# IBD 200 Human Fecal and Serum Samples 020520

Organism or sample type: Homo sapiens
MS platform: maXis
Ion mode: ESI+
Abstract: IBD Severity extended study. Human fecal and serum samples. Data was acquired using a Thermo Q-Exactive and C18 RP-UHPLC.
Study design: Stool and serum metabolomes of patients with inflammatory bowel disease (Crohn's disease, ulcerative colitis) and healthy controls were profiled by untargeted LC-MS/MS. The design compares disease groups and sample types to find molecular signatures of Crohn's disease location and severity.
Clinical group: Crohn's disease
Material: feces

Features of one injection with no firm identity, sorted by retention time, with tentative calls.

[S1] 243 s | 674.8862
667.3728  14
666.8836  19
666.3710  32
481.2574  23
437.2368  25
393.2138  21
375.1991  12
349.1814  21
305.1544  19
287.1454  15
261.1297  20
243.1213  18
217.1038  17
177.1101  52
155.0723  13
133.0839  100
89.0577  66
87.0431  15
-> Low-mass fragments fit 89.0577 C4H9O2+, 87.0431 C4H7O2+. Possible markers: 89.0577 (polyethylene glycol unit). No formula scored well. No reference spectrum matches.

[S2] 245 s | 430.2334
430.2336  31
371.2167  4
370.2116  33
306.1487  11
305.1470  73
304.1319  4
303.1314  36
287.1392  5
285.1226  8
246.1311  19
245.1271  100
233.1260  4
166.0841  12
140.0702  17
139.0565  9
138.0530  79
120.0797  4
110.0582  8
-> C23H32N3O5+; most likely C23H31N3O5 as [M+H]+. No structure assigned.
Peak assignments: 110.0582 C6H8NO+ | 138.0530 C7H8NO2+ | 140.0702 C7H10NO2+ | 166.0841 C9H12NO2+ | 245.1271 C14H17N2O2+ | 285.1226 C21H17O+ | 287.1392 C21H19O+ | 303.1314 C16H19N2O4+ | 305.1470 C16H21N2O4+ | 430.2336 C23H32N3O5+ (precursor)

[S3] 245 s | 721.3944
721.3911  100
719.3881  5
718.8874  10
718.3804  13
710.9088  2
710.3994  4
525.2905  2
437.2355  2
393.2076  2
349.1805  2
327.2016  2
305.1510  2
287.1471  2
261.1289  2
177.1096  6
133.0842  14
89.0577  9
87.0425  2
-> Low-mass fragments fit 89.0577 C4H9O2+, 87.0425 C4H7O2+. Possible markers: 89.0577 (polyethylene glycol unit). No formula scored well. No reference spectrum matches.

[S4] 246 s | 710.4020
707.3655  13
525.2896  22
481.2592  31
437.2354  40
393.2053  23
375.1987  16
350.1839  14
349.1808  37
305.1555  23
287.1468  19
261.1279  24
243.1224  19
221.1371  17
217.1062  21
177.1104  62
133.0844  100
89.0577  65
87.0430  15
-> Low-mass fragments fit 89.0577 C4H9O2+, 87.0430 C4H7O2+. Possible markers: 89.0577 (polyethylene glycol unit). No formula scored well. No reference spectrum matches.

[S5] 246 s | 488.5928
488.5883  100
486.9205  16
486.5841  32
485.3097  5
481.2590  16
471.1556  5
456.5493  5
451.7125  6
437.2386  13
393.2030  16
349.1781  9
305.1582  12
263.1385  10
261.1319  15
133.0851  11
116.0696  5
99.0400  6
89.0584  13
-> Low-mass fragments fit 133.0851 C6H13O3+, 116.0696 C5H10NO2+, 89.0584 C4H9O2+. Possible markers: 133.0851 (polyethylene glycol unit), 89.0584 (polyethylene glycol unit). No formula scored well. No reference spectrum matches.

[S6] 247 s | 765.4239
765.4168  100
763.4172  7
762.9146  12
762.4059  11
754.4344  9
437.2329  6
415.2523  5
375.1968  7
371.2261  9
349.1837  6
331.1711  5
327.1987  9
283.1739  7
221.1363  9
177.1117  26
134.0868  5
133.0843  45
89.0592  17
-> Low-mass fragments fit 89.0592 C4H9O2+. Possible markers: 89.0592 (polyethylene glycol unit). No formula scored well. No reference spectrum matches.

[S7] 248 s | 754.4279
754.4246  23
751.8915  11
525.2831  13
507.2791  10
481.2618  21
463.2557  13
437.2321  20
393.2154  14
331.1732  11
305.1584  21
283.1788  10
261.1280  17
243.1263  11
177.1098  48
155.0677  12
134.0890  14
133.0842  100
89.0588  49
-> Low-mass fragments fit 89.0588 C4H9O2+. Possible markers: 89.0588 (polyethylene glycol unit). No formula scored well. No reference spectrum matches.

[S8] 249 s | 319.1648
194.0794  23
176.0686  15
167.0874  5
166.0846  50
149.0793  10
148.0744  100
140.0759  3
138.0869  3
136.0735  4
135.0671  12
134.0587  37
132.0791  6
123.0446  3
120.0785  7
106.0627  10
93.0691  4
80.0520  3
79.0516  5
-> C17H23N2O4+; most likely C17H22N2O4 as [M+H]+. No structure assigned.
Peak assignments: 93.0691 C7H9+ | 106.0627 C7H8N+ | 120.0785 C8H10N+ | 132.0791 C9H10N+ | 134.0587 C8H8NO+ | 135.0671 C8H9NO+• | 136.0735 C8H10NO+ | 148.0744 C9H10NO+ | 166.0846 C9H12NO2+ | 176.0686 C10H10NO2+ | 194.0794 C10H12NO3+

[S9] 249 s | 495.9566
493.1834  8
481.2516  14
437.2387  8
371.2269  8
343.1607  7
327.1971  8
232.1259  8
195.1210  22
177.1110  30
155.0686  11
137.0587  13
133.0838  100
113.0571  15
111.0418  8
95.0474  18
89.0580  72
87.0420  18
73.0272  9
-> Low-mass fragments fit 89.0580 C4H9O2+, 87.0420 C4H7O2+, 73.0272 C3H5O2+. Possible markers: 89.0580 (polyethylene glycol unit). No formula scored well. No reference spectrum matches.

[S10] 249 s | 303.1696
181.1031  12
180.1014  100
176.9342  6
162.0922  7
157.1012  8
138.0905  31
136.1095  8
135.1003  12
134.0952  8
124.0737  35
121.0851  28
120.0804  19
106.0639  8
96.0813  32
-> Tentative composition C17H23N2O3+.

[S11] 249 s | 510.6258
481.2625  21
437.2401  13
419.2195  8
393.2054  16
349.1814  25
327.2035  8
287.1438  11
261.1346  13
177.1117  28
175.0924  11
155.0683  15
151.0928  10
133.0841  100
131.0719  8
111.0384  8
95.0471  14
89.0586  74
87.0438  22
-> Low-mass fragments fit 89.0586 C4H9O2+, 87.0438 C4H7O2+. Possible markers: 89.0586 (polyethylene glycol unit). No formula scored well. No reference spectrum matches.

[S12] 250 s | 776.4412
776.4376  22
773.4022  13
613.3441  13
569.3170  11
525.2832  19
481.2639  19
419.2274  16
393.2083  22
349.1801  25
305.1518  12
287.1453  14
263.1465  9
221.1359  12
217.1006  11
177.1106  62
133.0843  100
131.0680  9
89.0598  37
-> Low-mass fragments fit 89.0598 C4H9O2+. Possible markers: 89.0598 (polyethylene glycol unit). No formula scored well. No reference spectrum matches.

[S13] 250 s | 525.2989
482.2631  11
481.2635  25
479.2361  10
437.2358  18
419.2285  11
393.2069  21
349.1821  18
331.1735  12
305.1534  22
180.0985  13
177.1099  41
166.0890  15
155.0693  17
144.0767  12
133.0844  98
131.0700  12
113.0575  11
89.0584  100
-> Low-mass fragments fit 89.0584 C4H9O2+. Possible markers: 89.0584 (polyethylene glycol unit). No formula scored well. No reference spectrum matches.

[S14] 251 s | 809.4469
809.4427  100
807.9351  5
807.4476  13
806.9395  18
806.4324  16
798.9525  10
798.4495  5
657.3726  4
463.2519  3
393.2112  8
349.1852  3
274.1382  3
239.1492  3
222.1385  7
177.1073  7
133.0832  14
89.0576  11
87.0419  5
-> Low-mass fragments fit 89.0576 C4H9O2+, 87.0419 C4H7O2+. Possible markers: 89.0576 (polyethylene glycol unit). No formula scored well. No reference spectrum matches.

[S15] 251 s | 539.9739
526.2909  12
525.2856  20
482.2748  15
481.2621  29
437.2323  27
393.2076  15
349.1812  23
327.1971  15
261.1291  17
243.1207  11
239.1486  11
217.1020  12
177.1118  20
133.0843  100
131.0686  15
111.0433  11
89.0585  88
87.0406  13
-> Low-mass fragments fit 89.0585 C4H9O2+. Possible markers: 89.0585 (polyethylene glycol unit). No formula scored well. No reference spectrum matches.

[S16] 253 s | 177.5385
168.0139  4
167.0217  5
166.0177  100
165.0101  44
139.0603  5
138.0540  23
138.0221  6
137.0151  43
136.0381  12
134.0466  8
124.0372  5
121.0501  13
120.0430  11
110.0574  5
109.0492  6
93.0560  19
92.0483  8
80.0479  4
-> No formula scored well. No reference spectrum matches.

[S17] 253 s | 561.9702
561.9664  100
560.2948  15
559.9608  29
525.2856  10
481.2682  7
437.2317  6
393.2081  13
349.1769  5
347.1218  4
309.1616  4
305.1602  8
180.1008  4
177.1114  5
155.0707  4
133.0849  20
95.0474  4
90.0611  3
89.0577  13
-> Low-mass fragments fit 89.0577 C4H9O2+. Possible markers: 89.0577 (polyethylene glycol unit). No formula scored well. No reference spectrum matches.

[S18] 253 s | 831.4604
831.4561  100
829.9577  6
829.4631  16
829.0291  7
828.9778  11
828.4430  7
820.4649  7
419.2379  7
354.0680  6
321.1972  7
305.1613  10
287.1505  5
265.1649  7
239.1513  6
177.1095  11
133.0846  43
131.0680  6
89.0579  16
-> Low-mass fragments fit 89.0579 C4H9O2+. Possible markers: 89.0579 (polyethylene glycol unit). No formula scored well. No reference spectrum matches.

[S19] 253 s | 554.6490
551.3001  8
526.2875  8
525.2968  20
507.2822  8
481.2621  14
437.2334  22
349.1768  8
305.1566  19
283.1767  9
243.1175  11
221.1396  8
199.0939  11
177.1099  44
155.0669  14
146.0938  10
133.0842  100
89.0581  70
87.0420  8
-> Low-mass fragments fit 89.0581 C4H9O2+, 87.0420 C4H7O2+. Possible markers: 89.0581 (polyethylene glycol unit). No formula scored well. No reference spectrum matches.

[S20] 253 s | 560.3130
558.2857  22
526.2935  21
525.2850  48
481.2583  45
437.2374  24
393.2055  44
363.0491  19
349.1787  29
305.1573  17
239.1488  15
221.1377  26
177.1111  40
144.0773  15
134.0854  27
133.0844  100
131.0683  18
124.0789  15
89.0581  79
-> Low-mass fragments fit 89.0581 C4H9O2+. Possible markers: 89.0581 (polyethylene glycol unit). No formula scored well. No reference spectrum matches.

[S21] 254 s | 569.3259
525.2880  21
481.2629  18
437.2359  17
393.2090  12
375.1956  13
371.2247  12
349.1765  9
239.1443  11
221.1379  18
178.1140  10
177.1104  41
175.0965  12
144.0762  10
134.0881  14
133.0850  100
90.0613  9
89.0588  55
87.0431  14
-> Low-mass fragments fit 133.0850 C6H13O3+, 89.0588 C4H9O2+, 87.0431 C4H7O2+. Possible markers: 133.0850 (polyethylene glycol unit), 89.0588 (polyethylene glycol unit). No formula scored well. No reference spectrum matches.

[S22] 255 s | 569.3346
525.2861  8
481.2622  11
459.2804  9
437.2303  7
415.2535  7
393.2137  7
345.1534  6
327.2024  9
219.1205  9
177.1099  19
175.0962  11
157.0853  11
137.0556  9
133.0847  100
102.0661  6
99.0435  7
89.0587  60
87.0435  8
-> Low-mass fragments fit 99.0435 C5H7O2+, 89.0587 C4H9O2+, 87.0435 C4H7O2+. Possible markers: 89.0587 (polyethylene glycol unit). No formula scored well. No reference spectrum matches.

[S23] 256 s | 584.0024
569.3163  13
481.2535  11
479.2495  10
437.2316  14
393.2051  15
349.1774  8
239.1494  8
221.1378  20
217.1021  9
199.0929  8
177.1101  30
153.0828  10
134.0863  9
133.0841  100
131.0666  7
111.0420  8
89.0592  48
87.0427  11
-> Low-mass fragments fit 89.0592 C4H9O2+, 87.0427 C4H7O2+. Possible markers: 89.0592 (polyethylene glycol unit). No formula scored well. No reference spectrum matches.

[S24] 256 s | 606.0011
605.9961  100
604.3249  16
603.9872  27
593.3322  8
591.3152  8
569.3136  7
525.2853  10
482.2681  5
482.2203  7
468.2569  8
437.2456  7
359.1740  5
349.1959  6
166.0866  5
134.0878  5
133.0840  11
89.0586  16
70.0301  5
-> Low-mass fragments fit 89.0586 C4H9O2+. Possible markers: 89.0586 (polyethylene glycol unit). No formula scored well. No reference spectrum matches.

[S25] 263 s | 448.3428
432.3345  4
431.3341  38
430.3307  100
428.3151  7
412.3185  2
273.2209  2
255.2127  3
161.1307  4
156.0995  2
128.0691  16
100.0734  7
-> Ion formula C27H46NO4+; adduct and structure open.
